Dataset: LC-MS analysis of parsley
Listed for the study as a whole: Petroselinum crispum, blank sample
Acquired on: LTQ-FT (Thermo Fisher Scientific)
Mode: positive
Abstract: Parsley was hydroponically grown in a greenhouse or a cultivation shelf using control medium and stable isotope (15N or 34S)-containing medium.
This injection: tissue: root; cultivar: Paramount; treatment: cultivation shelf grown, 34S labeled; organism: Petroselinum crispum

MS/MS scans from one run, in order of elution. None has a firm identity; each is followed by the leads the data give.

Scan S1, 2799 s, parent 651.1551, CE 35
271.076   100 (C19H11O2+) | 272.091   69 | 273.087   61 | 433.135   15 (C18H25O12+) | 434.182   21 | 435.143   45 (C25H23O7+) | 490.170   3 | 491.181   8
Interpretation: Tentative composition C29H31O17+. This scan alone may not settle the call.
Chance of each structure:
  O=C(O)CC(=O)OCC1OC(Oc2cc3c(O)cc(O)cc3[o+]c2-c2ccc(O)cc2)C(OC2OCC(O)C(O)C2O)C(O)C1O as [M]+, p=11%
  Malonylapiin, O=C(O)CC(=O)OCC1OC(Oc2cc(O)c3c(=O)cc(-c4ccc(O)cc4)oc3c2)C(OC2OCC(O)(CO)C2O)C(O)C1O as [M+H]+, p=4%
  something else, p=85%

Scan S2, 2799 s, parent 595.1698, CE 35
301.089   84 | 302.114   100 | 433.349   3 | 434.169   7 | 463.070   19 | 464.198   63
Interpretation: Formula candidates: C29H33NaO10P+, score 0.44.

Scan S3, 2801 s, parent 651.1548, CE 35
271.080   100 (C12H15O7+) | 272.057   71 | 273.070   62 | 433.079   16 | 434.148   19 | 435.163   42 (C22H27O9+) | 491.189   8
Interpretation: Tentative composition C29H31O17+. This scan alone may not settle the call.
Chance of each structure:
  O=C(O)CC(=O)OCC1OC(Oc2cc3c(O)cc(O)cc3[o+]c2-c2ccc(O)cc2)C(OC2OCC(O)C(O)C2O)C(O)C1O as [M]+, p=11%
  Malonylapiin, O=C(O)CC(=O)OCC1OC(Oc2cc(O)c3c(=O)cc(-c4ccc(O)cc4)oc3c2)C(OC2OCC(O)(CO)C2O)C(O)C1O as [M+H]+, p=4%
  something else, p=85%

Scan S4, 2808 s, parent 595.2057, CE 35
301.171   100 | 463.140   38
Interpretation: Formula candidates: C32H32N2NaO8+, score 0.13. The spectrum may be mixed.

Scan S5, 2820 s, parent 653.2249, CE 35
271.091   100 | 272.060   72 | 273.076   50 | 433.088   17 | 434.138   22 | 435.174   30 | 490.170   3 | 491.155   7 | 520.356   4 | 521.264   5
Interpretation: Formula candidates: C25H42N4O12PS+, score 0.22. The spectrum may be mixed.

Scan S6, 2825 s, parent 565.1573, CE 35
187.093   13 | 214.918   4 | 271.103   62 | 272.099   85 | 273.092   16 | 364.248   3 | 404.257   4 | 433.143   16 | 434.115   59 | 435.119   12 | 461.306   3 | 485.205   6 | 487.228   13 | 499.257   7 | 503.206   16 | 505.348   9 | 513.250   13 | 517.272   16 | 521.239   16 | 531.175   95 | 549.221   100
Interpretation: Tentative composition C26H29O14+. This scan alone may not settle the call. Much of the strong signal is not assigned to this ion.

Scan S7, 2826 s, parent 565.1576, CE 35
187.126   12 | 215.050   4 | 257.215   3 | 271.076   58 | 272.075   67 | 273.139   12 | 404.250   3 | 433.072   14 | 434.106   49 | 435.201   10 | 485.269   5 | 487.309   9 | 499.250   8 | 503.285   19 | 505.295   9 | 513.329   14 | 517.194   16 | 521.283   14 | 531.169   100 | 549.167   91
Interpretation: Tentative composition C26H29O14+. This scan alone may not settle the call. Much of the strong signal is not assigned to this ion.

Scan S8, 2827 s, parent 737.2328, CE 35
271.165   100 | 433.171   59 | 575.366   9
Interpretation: Formula candidates: C40H37N2O12+, score 0.22.

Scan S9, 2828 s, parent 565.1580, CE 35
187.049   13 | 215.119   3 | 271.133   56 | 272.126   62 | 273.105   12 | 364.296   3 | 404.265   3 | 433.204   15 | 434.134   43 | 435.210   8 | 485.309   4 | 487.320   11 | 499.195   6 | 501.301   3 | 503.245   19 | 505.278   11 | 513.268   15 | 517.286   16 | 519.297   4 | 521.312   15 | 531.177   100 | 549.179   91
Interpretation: Tentative composition C26H29O14+. This scan alone may not settle the call. Much of the strong signal is not assigned to this ion.

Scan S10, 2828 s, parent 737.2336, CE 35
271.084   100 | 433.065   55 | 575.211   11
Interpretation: Formula candidates: C40H37N2O12+, score 0.24.

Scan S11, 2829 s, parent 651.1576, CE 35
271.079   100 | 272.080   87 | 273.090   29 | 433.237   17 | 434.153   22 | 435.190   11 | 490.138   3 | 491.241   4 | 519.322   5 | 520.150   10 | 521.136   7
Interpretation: Tentative composition C29H31O17+. This scan alone may not settle the call.

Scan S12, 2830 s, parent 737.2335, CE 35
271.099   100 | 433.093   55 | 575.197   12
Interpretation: Formula candidates: C40H37N2O12+, score 0.23.

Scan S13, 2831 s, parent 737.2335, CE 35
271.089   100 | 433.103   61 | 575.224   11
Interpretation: Formula candidates: C40H37N2O12+, score 0.23.

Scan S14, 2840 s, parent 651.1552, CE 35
271.126   79 | 403.218   9 | 519.097   100 (C20H23O16+)
Interpretation: Tentative composition C29H31O17+. This scan alone may not settle the call.

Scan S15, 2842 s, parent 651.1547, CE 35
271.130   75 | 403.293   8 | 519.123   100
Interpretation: Tentative composition C29H31O17+. This scan alone may not settle the call. Much of the strong signal is not assigned to this ion.

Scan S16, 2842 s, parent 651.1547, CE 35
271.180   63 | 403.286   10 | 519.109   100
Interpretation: Tentative composition C29H31O17+. This scan alone may not settle the call.

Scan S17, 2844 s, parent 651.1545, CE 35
271.129   74 | 403.203   9 | 519.135   100 (C21H27O15+)
Interpretation: Tentative composition C29H31O17+. This scan alone may not settle the call.

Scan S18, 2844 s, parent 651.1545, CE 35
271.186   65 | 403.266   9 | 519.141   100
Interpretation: Tentative composition C29H31O17+. This scan alone may not settle the call. Much of the strong signal is not assigned to this ion.

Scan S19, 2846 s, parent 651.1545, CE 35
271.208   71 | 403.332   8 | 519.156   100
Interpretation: Tentative composition C29H31O17+. This scan alone may not settle the call. Much of the strong signal is not assigned to this ion.
